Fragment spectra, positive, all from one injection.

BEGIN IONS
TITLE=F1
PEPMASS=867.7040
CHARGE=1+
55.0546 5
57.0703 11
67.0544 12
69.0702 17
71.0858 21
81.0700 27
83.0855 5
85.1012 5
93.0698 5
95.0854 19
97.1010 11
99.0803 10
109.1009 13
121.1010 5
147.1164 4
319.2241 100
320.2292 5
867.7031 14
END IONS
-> Likely formula C53H96O7 ([M+Na]+, ion C53H96NaO7+). A better scan would help confirm this. (p = 0.87). RT = 3.3 min.
Peak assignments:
m/z 867.7031 C53H96NaO7+ (precursor)
m/z 319.2241 C18H32NaO3+
m/z 147.1164 C11H15+
m/z 121.1010 C9H13+
m/z 109.1009 C8H13+
m/z 99.0803 C6H11O+
m/z 97.1010 C7H13+
m/z 95.0854 C7H11+
m/z 93.0698 C7H9+
m/z 85.1012 C6H13+
m/z 83.0855 C6H11+
m/z 81.0700 C6H9+
m/z 71.0858 C5H11+
m/z 69.0702 C5H9+
m/z 67.0544 C5H7+
m/z 57.0703 C4H9+
m/z 55.0546 C4H7+

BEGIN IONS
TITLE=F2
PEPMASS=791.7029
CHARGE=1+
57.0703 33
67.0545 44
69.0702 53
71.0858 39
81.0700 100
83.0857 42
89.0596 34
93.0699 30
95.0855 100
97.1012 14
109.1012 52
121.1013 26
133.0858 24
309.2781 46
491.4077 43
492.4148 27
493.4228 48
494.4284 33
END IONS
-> Small ions: 121.1013 C9H13+, 109.1012 C8H13+, 97.1012 C7H13+, 95.0855 C7H11+, 93.0699 C7H9+, 89.0596 C4H9O2+, 83.0857 C6H11+, 81.0700 C6H9+, 71.0858 C5H11+, 69.0702 C5H9+, 67.0545 C5H7+, 57.0703 C4H9+. Often a marker: 89.0596 (polyethylene glycol unit); isomers are possible. No confident formula. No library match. RT = 3.4 min

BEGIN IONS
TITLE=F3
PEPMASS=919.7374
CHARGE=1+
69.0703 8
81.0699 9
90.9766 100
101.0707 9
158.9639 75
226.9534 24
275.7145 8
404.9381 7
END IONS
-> Small ions: 101.0707 C4H9N2O+, 81.0699 C6H9+, 69.0703 C5H9+. No confident formula. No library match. RT = 3.5 min

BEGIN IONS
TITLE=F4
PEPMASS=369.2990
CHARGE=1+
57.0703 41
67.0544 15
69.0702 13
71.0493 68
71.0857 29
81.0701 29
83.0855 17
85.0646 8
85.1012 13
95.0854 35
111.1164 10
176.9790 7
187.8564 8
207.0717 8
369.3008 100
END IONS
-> Ion formula probably C22H41O4+. RT = 3.5 min.
Peak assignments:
m/z 369.3008 C22H41O4+ (precursor)
m/z 111.1164 C8H15+
m/z 95.0854 C7H11+
m/z 85.1012 C6H13+
m/z 85.0646 C5H9O+
m/z 83.0855 C6H11+
m/z 81.0701 C6H9+
m/z 71.0857 C5H11+
m/z 71.0493 C4H7O+
m/z 69.0702 C5H9+
m/z 67.0544 C5H7+
m/z 57.0703 C4H9+

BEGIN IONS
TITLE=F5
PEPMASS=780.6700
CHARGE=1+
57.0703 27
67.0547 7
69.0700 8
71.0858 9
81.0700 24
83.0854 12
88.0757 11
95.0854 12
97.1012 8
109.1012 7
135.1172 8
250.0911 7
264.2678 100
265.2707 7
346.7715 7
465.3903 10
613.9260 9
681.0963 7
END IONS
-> Ion formula probably C47H90NO7+. (p = 0.75). RT = 3.6 min.
Peak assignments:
m/z 264.2678 C18H34N+
m/z 250.0911 C9H16NO7+
m/z 135.1172 C10H15+
m/z 109.1012 C8H13+
m/z 97.1012 C7H13+
m/z 95.0854 C7H11+
m/z 83.0854 C6H11+
m/z 81.0700 C6H9+
m/z 71.0858 C5H11+
m/z 69.0700 C5H9+
m/z 67.0547 C5H7+
m/z 57.0703 C4H9+

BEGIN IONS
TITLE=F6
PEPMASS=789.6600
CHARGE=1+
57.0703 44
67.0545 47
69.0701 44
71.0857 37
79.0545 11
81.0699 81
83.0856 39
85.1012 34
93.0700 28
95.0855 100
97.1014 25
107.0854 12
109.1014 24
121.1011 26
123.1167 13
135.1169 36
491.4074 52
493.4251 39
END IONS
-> Likely formula C56H84O2 ([M+H]+, ion C56H85O2+). (p = 0.75). RT = 3.6 min.
Peak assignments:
m/z 135.1169 C10H15+
m/z 123.1167 C9H15+
m/z 121.1011 C9H13+
m/z 109.1014 C8H13+
m/z 107.0854 C8H11+
m/z 97.1014 C7H13+
m/z 95.0855 C7H11+
m/z 93.0700 C7H9+
m/z 85.1012 C6H13+
m/z 83.0856 C6H11+
m/z 81.0699 C6H9+
m/z 79.0545 C6H7+
m/z 71.0857 C5H11+
m/z 69.0701 C5H9+
m/z 67.0545 C5H7+
m/z 57.0703 C4H9+

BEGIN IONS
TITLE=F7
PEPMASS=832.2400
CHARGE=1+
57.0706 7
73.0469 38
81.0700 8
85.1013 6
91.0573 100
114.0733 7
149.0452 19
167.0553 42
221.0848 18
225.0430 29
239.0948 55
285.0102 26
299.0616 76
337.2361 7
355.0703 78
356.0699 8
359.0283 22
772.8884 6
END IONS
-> Likely siloxane background ion. (p = 0.95). RT = 3.7 min

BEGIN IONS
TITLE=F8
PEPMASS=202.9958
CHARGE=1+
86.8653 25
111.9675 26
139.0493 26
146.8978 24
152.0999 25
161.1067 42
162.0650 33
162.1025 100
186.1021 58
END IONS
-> No confident formula. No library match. RT = 3.7 min

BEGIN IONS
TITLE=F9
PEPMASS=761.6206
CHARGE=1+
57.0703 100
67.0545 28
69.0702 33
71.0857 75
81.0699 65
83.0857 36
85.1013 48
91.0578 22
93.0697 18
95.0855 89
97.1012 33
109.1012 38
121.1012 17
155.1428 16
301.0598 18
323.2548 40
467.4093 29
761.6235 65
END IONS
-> Small ions: 121.1012 C9H13+, 109.1012 C8H13+, 97.1012 C7H13+, 95.0855 C7H11+, 93.0697 C7H9+, 85.1013 C6H13+, 83.0857 C6H11+, 81.0699 C6H9+, 71.0857 C5H11+, 69.0702 C5H9+, 67.0545 C5H7+, 57.0703 C4H9+. No confident formula. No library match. RT = 3.8 min

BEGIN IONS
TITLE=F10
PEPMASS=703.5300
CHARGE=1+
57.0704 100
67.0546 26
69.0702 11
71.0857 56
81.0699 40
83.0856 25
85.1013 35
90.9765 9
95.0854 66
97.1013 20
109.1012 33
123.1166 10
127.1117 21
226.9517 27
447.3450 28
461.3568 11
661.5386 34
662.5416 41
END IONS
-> Small ions: 123.1166 C9H15+, 109.1012 C8H13+, 97.1013 C7H13+, 95.0854 C7H11+, 85.1013 C6H13+, 83.0856 C6H11+, 81.0699 C6H9+, 71.0857 C5H11+, 69.0702 C5H9+, 67.0546 C5H7+, 57.0704 C4H9+. Formula candidates: C38H75N2O7S+ (80% of fragment height). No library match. RT = 3.9 min

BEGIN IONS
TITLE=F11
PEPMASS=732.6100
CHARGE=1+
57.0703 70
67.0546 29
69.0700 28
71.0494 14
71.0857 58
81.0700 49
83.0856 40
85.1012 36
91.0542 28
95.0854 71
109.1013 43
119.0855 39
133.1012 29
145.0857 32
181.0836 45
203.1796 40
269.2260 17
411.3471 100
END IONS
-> Ion formula probably C45H82NO6+. RT = 3.9 min.
Peak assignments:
m/z 411.3471 C25H47O4+
m/z 269.2260 C20H29+
m/z 203.1796 C15H23+
m/z 145.0857 C7H13O3+
m/z 133.1012 C10H13+
m/z 119.0855 C9H11+
m/z 109.1013 C8H13+
m/z 95.0854 C7H11+
m/z 91.0542 C7H7+
m/z 85.1012 C6H13+
m/z 83.0856 C6H11+
m/z 81.0700 C6H9+
m/z 71.0857 C5H11+
m/z 71.0494 C4H7O+
m/z 69.0700 C5H9+
m/z 67.0546 C5H7+
m/z 57.0703 C4H9+

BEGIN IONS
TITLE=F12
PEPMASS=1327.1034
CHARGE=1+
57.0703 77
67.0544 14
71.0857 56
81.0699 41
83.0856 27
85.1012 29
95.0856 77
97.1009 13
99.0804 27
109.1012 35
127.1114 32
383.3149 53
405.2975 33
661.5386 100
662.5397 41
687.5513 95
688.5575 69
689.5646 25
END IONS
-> Small ions: 109.1012 C8H13+, 97.1009 C7H13+, 95.0856 C7H11+, 85.1012 C6H13+, 83.0856 C6H11+, 81.0699 C6H9+, 71.0857 C5H11+, 67.0544 C5H7+, 57.0703 C4H9+. No confident formula. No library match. RT = 4.0 min

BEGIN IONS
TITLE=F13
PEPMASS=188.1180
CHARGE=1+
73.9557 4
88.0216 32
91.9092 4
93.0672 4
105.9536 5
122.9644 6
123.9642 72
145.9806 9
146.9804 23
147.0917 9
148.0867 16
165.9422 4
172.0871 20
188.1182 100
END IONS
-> Ion formula probably C11H14N3+. The call may need more than this one scan. RT = 4.1 min

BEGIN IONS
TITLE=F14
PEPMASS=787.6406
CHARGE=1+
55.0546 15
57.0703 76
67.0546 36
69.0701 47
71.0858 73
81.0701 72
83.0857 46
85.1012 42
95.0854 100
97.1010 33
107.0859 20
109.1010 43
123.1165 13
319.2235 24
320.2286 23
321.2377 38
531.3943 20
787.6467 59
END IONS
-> Likely formula C47H88O7 ([M+Na]+, ion C47H88NaO7+). Likely class: Glycerolipids. (p = 0.81). RT = 4.1 min.
Peak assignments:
m/z 787.6467 C47H88NaO7+ (precursor)
m/z 319.2235 C18H32NaO3+
m/z 123.1165 C9H15+
m/z 109.1010 C8H13+
m/z 107.0859 C8H11+
m/z 97.1010 C7H13+
m/z 95.0854 C7H11+
m/z 85.1012 C6H13+
m/z 83.0857 C6H11+
m/z 81.0701 C6H9+
m/z 71.0858 C5H11+
m/z 69.0701 C5H9+
m/z 67.0546 C5H7+
m/z 57.0703 C4H9+
m/z 55.0546 C4H7+

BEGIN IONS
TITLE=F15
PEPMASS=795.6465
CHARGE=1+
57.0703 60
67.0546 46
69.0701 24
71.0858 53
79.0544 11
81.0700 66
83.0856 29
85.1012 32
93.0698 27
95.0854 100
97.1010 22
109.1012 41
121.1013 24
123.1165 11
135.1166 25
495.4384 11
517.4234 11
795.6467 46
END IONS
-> Small ions: 135.1166 C10H15+, 123.1165 C9H15+, 121.1013 C9H13+, 109.1012 C8H13+, 97.1010 C7H13+, 95.0854 C7H11+, 93.0698 C7H9+, 85.1012 C6H13+, 83.0856 C6H11+, 81.0700 C6H9+, 79.0544 C6H7+, 71.0858 C5H11+, 69.0701 C5H9+, 67.0546 C5H7+, 57.0703 C4H9+. No confident formula. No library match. RT = 4.1 min

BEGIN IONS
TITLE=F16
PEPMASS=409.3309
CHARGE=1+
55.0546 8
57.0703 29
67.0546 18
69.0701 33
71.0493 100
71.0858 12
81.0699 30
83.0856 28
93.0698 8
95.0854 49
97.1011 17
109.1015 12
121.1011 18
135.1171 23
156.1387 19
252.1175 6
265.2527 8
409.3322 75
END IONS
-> The ion is C25H45O4+. (p = 0.98). RT = 4.3 min.
Peak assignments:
m/z 409.3322 C25H45O4+ (precursor)
m/z 265.2527 C18H33O+ (loss of C7H12O3)
m/z 135.1171 C10H15+
m/z 121.1011 C9H13+
m/z 109.1015 C8H13+
m/z 97.1011 C7H13+
m/z 95.0854 C7H11+
m/z 93.0698 C7H9+
m/z 83.0856 C6H11+
m/z 81.0699 C6H9+
m/z 71.0858 C5H11+
m/z 71.0493 C4H7O+
m/z 69.0701 C5H9+
m/z 67.0546 C5H7+
m/z 57.0703 C4H9+
m/z 55.0546 C4H7+

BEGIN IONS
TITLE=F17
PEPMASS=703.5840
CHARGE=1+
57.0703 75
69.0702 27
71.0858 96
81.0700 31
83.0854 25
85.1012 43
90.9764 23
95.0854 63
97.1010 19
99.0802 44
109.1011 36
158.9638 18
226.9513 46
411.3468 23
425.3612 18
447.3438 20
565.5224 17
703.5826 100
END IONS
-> Ion formula probably C42H80NaO6+. RT = 4.5 min.
Peak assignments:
m/z 703.5826 C42H80NaO6+ (precursor)
m/z 447.3438 C26H48NaO4+
m/z 109.1011 C8H13+
m/z 99.0802 C6H11O+
m/z 97.1010 C7H13+
m/z 95.0854 C7H11+
m/z 85.1012 C6H13+
m/z 83.0854 C6H11+
m/z 81.0700 C6H9+
m/z 71.0858 C5H11+
m/z 69.0702 C5H9+
m/z 57.0703 C4H9+

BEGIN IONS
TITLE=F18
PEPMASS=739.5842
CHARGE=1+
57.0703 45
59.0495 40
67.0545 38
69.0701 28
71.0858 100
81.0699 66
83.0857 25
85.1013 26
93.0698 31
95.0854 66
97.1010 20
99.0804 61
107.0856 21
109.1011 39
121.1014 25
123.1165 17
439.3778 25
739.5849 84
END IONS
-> Likely formula C45H80O6 ([M+Na]+, ion C45H80NaO6+). Likely class: Glycerolipids. (p = 0.80). RT = 4.5 min.
Peak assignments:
m/z 739.5849 C45H80NaO6+ (precursor)
m/z 123.1165 C9H15+
m/z 121.1014 C9H13+
m/z 109.1011 C8H13+
m/z 107.0856 C8H11+
m/z 99.0804 C6H11O+
m/z 97.1010 C7H13+
m/z 95.0854 C7H11+
m/z 93.0698 C7H9+
m/z 85.1013 C6H13+
m/z 83.0857 C6H11+
m/z 81.0699 C6H9+
m/z 71.0858 C5H11+
m/z 69.0701 C5H9+
m/z 67.0545 C5H7+
m/z 59.0495 C3H7O+
m/z 57.0703 C4H9+

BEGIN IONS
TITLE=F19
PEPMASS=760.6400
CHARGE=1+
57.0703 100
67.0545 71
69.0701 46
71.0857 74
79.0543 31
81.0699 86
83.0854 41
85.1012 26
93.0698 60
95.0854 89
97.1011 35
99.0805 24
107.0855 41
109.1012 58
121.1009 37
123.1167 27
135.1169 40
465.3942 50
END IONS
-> Ion formula probably C47H86NO6+. RT = 4.6 min.
Peak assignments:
m/z 465.3942 C29H53O4+
m/z 135.1169 C10H15+
m/z 123.1167 C9H15+
m/z 121.1009 C9H13+
m/z 109.1012 C8H13+
m/z 107.0855 C8H11+
m/z 99.0805 C6H11O+
m/z 97.1011 C7H13+
m/z 95.0854 C7H11+
m/z 93.0698 C7H9+
m/z 85.1012 C6H13+
m/z 83.0854 C6H11+
m/z 81.0699 C6H9+
m/z 79.0543 C6H7+
m/z 71.0857 C5H11+
m/z 69.0701 C5H9+
m/z 67.0545 C5H7+
m/z 57.0703 C4H9+

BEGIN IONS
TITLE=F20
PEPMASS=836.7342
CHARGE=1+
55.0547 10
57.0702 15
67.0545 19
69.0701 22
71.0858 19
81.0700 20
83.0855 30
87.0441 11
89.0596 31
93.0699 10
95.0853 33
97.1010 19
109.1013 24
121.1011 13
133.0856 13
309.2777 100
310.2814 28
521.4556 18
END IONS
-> Likely formula C51H94O7 ([M+NH4]+, ion C51H98NO7+). Likely class: Glycerolipids. (p = 0.87). RT = 4.7 min.
Peak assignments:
m/z 521.4556 C33H61O4+
m/z 309.2777 C20H37O2+
m/z 121.1011 C9H13+
m/z 109.1013 C8H13+
m/z 97.1010 C7H13+
m/z 95.0853 C7H11+
m/z 93.0699 C7H9+
m/z 87.0441 C4H7O2+
m/z 83.0855 C6H11+
m/z 81.0700 C6H9+
m/z 71.0858 C5H11+
m/z 69.0701 C5H9+
m/z 67.0545 C5H7+
m/z 57.0702 C4H9+
m/z 55.0547 C4H7+

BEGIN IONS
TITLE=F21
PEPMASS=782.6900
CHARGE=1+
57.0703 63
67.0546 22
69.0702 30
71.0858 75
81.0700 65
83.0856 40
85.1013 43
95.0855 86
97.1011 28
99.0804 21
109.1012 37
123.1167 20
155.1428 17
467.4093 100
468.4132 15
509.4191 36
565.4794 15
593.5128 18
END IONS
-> Likely formula C47H88O7 ([M+NH4]+, ion C47H92NO7+). Likely class: Glycerolipids. (p = 0.88). RT = 4.9 min.
Peak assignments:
m/z 593.5128 C37H69O5+ (loss of C10H23NO2)
m/z 565.4794 C35H65O5+
m/z 509.4191 C31H57O5+
m/z 467.4093 C29H55O4+
m/z 155.1428 C10H19O+
m/z 123.1167 C9H15+
m/z 109.1012 C8H13+
m/z 99.0804 C6H11O+
m/z 97.1011 C7H13+
m/z 95.0855 C7H11+
m/z 85.1013 C6H13+
m/z 83.0856 C6H11+
m/z 81.0700 C6H9+
m/z 71.0858 C5H11+
m/z 69.0702 C5H9+
m/z 67.0546 C5H7+
m/z 57.0703 C4H9+

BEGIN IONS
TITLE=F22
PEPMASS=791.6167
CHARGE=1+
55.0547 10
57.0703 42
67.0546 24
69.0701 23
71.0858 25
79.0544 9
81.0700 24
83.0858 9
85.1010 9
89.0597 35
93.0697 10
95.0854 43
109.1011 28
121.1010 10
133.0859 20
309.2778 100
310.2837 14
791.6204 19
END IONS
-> Small ions: 121.1010 C9H13+, 109.1011 C8H13+, 95.0854 C7H11+, 93.0697 C7H9+, 89.0597 C4H9O2+, 85.1010 C6H13+, 83.0858 C6H11+, 81.0700 C6H9+, 79.0544 C6H7+, 71.0858 C5H11+, 69.0701 C5H9+, 67.0546 C5H7+, 57.0703 C4H9+, 55.0547 C4H7+. Often a marker: 89.0597 (polyethylene glycol unit); isomers are possible. No confident formula. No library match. RT = 4.9 min

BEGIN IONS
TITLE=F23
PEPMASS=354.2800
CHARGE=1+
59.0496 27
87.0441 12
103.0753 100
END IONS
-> Small ions: 87.0441 C4H7O2+, 59.0496 C3H7O+. No confident formula. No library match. RT = 5.2 min

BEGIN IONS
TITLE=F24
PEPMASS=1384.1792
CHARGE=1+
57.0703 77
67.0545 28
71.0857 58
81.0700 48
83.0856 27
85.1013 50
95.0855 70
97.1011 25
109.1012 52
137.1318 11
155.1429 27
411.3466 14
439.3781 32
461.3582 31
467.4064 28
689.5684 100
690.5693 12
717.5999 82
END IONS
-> Small ions: 137.1318 C10H17+, 109.1012 C8H13+, 97.1011 C7H13+, 95.0855 C7H11+, 85.1013 C6H13+, 83.0856 C6H11+, 81.0700 C6H9+, 71.0857 C5H11+, 67.0545 C5H7+, 57.0703 C4H9+. No confident formula. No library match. RT = 5.3 min

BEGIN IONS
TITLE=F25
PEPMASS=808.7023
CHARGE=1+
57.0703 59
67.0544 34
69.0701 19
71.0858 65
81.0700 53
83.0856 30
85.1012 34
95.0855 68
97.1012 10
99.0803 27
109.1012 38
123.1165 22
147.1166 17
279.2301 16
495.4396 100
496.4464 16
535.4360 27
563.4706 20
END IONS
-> Ion formula probably C49H94NO7+. RT = 5.5 min.
Peak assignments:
m/z 535.4360 C33H59O5+
m/z 495.4396 C31H59O4+
m/z 279.2301 C18H31O2+
m/z 147.1166 C11H15+
m/z 123.1165 C9H15+
m/z 109.1012 C8H13+
m/z 99.0803 C6H11O+
m/z 97.1012 C7H13+
m/z 95.0855 C7H11+
m/z 85.1012 C6H13+
m/z 83.0856 C6H11+
m/z 81.0700 C6H9+
m/z 71.0858 C5H11+
m/z 69.0701 C5H9+
m/z 67.0544 C5H7+
m/z 57.0703 C4H9+

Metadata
Mass spectrometer: Q Exactive
Study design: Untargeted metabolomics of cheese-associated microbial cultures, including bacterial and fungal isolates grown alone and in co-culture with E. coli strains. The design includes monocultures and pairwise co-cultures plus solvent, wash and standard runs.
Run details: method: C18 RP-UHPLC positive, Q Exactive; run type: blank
Project: cheese cultures - Jan 2018
Tags: cheese, bacteria, fungi, untargeted
